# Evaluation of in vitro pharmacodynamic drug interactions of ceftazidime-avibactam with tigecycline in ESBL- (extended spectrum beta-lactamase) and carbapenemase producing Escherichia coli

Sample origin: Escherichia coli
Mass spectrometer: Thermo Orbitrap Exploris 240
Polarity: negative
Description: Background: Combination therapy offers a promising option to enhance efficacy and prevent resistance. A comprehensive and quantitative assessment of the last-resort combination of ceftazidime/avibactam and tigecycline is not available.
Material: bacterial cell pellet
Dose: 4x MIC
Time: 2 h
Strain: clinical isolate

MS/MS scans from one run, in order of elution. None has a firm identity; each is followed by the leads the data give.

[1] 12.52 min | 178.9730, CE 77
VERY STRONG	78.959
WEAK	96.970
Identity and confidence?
Best ion formula, uncertain: C2H5NaO6P-. This ion alone may not settle the call. (p = 0.70) The spectrum may be mixed.
Annotated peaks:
  m/z 96.970 H2O4P-
  m/z 78.959 O3P-

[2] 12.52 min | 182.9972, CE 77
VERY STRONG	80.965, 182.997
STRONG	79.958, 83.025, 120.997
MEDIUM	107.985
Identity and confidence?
Best ion formula, uncertain: C4H7O6S-. (p = 0.88).
Annotated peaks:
  m/z 182.997 precursor
  m/z 120.997 C3H5O3S-
  m/z 80.965 HO3S-

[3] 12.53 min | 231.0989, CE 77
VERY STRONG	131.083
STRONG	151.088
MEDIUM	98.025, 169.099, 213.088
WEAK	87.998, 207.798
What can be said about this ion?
Tentatively N2-Succinyl-ornithine, NCCCC(NC(=O)CCC(=O)O)C(=O)O (C9H16N2O5, [M-H]-). Likely class: Carboxylic acids and derivatives. (p = 0.60).
Annotated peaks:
  m/z 213.088 C9H13N2O4-
  m/z 169.099 C8H13N2O2-
  m/z 151.088 C8H11N2O-
  m/z 131.083 C5H11N2O2-
  m/z 98.025 C4H4NO2-
Chance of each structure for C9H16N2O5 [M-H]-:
  N2-Succinyl-ornithine, NCCCC(NC(=O)CCC(=O)O)C(=O)O 0.60
  something else 0.40

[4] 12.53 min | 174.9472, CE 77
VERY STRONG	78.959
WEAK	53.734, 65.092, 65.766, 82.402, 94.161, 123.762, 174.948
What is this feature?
Best ion formula, uncertain: CH4O6PS-. A better scan would help confirm this. (p = 0.70).
Annotated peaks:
  m/z 174.948 precursor
  m/z 78.959 O3P-

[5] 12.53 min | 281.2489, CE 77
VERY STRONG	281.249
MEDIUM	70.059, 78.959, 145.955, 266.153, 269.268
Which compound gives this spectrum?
Composition C18H33O2-; not identified further.

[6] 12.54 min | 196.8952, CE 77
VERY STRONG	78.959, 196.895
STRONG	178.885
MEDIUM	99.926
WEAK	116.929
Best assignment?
Reads as inorganic or metal-containing ion. (p = 0.80)

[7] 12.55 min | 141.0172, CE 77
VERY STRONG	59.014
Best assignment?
Best ion formula, uncertain: C4H6NaO4-. This ion alone may not settle the call. (p = 0.84).
Annotated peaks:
  m/z 59.014 C2H3O2-

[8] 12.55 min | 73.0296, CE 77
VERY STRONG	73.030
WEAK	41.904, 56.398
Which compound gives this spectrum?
Composition C3H5O2-; not identified further. A better scan would help confirm this.

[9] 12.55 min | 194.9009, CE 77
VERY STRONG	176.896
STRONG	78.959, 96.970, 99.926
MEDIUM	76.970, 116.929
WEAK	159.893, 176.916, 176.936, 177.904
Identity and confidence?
Reads as inorganic or metal-containing ion. (p = 0.80) The spectrum may be mixed.

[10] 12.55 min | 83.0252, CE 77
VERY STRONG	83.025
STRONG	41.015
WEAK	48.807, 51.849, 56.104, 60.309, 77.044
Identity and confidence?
C3H3N2O-; most likely C3H4N2O as [M-H]-. No structure assigned. A better scan would help confirm this. (p = 0.73).
Chance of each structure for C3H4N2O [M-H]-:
  1,3-Dihydroimidazol-2-one, O=c1[nH]cc[nH]1 0.10
  something else 0.90

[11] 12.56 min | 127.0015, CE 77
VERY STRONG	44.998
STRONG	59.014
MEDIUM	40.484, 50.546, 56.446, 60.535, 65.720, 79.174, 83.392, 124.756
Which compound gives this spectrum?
Probably not a sample metabolite as such: salt cluster ion, C3H4O4Na-. (p = 0.97)

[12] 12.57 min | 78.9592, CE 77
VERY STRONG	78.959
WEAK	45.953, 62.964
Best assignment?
Best ion formula, uncertain: CClO2-. A better scan would help confirm this.

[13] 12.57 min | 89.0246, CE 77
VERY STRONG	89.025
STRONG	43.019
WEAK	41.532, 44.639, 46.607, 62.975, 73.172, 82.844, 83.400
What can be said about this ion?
Composition C3H5O3-; not identified further. A better scan would help confirm this.

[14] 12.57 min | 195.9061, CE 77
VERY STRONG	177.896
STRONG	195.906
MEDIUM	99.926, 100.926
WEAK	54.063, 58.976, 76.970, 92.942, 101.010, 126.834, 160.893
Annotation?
Reads as inorganic or metal-containing ion. (p = 0.80)

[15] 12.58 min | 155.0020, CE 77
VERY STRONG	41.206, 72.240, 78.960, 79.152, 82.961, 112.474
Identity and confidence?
Best ion formula, uncertain: C3H7O5S-. A better scan would help confirm this. Much of the strong signal is not assigned to this ion.

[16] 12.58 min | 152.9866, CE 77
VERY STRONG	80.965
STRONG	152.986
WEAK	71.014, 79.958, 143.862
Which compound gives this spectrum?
Tentatively 3-Sulfopropanoic acid, O=C(O)CCS(=O)(=O)O (C3H6O5S, [M-H]-). Likely class: Organic sulfonic acids and derivatives. (p = 0.58).
Annotated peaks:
  m/z 152.986 precursor
  m/z 80.965 HO3S-
  m/z 71.014 C3H3O2-
Chance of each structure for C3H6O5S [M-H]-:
  3-Sulfopropanoic acid, O=C(O)CCS(=O)(=O)O 0.58
  3-hydroxy-2-oxopropane-1-sulfonic acid, O=C(CO)CS(=O)(=O)O 0.05
  something else 0.37

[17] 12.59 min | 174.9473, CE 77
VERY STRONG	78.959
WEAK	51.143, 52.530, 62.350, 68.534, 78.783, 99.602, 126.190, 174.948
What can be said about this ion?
Best ion formula, uncertain: CH4O6PS-. A better scan would help confirm this. (p = 0.70).
Annotated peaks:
  m/z 174.948 precursor
  m/z 78.959 O3P-

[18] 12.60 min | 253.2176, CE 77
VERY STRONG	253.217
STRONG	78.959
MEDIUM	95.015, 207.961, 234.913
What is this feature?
Best ion formula, uncertain: C16H29O2-.

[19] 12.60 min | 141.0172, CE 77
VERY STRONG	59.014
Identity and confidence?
Best ion formula, uncertain: C4H6NaO4-. This ion alone may not settle the call. (p = 0.83).
Annotated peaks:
  m/z 59.014 C2H3O2-
